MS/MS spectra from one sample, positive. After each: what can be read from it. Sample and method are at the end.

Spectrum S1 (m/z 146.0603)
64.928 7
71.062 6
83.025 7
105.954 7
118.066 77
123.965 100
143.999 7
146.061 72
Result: The ion is C9H8NO+. Retention time: 19.7 min.

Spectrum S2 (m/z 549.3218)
78.006 8
126.022 15 C2H8NO3S+
196.029 31 C5H10NO5S+
201.813 7
224.062 9
240.012 8
253.196 49 C19H25+
255.211 100 C19H27+
283.242 28 C21H31+
293.228 11
335.240 37
376.675 9
379.286 8 C23H39O4+ loss of C3H10N2O4S
460.254 67 C26H38NO4S+ loss of H11NO4
478.267 15
Result: Best ion formula, uncertain: C26H49N2O8S+. The call may need more than this one scan. Retention time: 19.6 min.

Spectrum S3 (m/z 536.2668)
148.004 100
230.289 7
305.289 8
374.695 8
393.241 11
411.252 52 C24H36NaO4+ loss of C2H7NO3S
467.667 8
500.244 33
518.255 12 C26H41NNaO6S+ loss of H2O
Result: Likely CC(CCC(=O)NCCS(=O)(=O)O)C1CCC2C3C(O)CC4CC(=O)CCC4(C)C3CC(O)C12C or a close isomer (C26H43NO7S, [M+Na]+). Class: Steroids and steroid derivatives. Retention time: 19.0 min.
Ranked candidates for C26H43NO7S [M+Na]+: CC(CCC(=O)NCCS(=O)(=O)O)C1CCC2C3C(O)CC4CC(=O)CCC4(C)C3CC(O)C12C: 0.29; something else: 0.71

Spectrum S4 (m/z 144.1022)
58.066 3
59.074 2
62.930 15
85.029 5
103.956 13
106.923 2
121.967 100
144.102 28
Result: Best ion formula, uncertain: C7H14NO2+. Much of the strong signal is not assigned to this ion. Retention time: 19.2 min.

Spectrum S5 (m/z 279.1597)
57.071 10 C4H9+
81.071 6 C6H9+ loss of C10H14O4
90.928 6
95.086 7 C7H11+ loss of C9H12O4
140.037 7
149.024 100 C8H5O3+ loss of C8H18O
202.093 7
233.154 79 C15H21O2+ loss of CH2O2
261.257 6
Result: Likely Dibutyl phthalate, CCCCOC(=O)c1ccccc1C(=O)OCCCC or a close isomer (C16H22O4, [M+H]+). Class: Benzene and substituted derivatives. Retention time: 19.1 min.
Ranked candidates for C16H22O4 [M+H]+: Dibutyl phthalate, CCCCOC(=O)c1ccccc1C(=O)OCCCC: 0.79; Diisobutyl phthalate, CC(C)COC(=O)c1ccccc1C(=O)OCC(C)C: 0.05; Octyl hydrogen phthalate, CCCCCCCCOC(=O)c1ccccc1C(=O)O: 0.04; something else: 0.12

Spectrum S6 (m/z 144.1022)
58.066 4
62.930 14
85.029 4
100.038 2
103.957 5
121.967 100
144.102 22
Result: Best ion formula, uncertain: C7H14NO2+. Much of the strong signal is not assigned to this ion. Retention time: 19.8 min.

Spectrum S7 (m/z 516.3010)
119.086 5 C9H11+
126.022 100 C2H8NO3S+
128.018 5 C5H6NOS+
159.117 4 C12H15+
208.063 16
229.158 8 C16H21O+
230.162 6
243.174 6 C17H23O+
244.178 5
319.243 5 C24H31+ loss of C2H15NO7S
328.948 4
335.236 12 C24H31O+ loss of C2H15NO6S
336.241 16 C16H34NO6+ loss of C10H12OS
337.251 22
353.248 18 C24H33O2+ loss of C2H13NO5S
354.251 22 C16H36NO7+ loss of C10H10S
355.259 6
480.266 5
Result: The ion is C26H46NO7S+. Retention time: 19.8 min.
Ranked candidates for C26H45NO7S [M+H]+: CC(CCC(=O)NCCS(=O)(=O)O)C1CCC2C3(O)CCC4CC(O)CCC4(C)C3CC(O)C12C: 0.13; taurohyocholic acid, CC(CCC(=O)NCCS(=O)(=O)O)C1CCC2C3C(O)C(O)C4CC(O)CCC4(C)C3CCC12C: 0.08; something else: 0.79

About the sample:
Species: Mus musculus
Mass spectrometer: Q-Exactive
Study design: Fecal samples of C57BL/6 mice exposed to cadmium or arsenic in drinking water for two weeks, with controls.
This injection: time: 2 weeks exposure; material: feces; strain: C57BL/6; method: nanoLC Q-Exactive positive DDA; medium: drinking water
Title: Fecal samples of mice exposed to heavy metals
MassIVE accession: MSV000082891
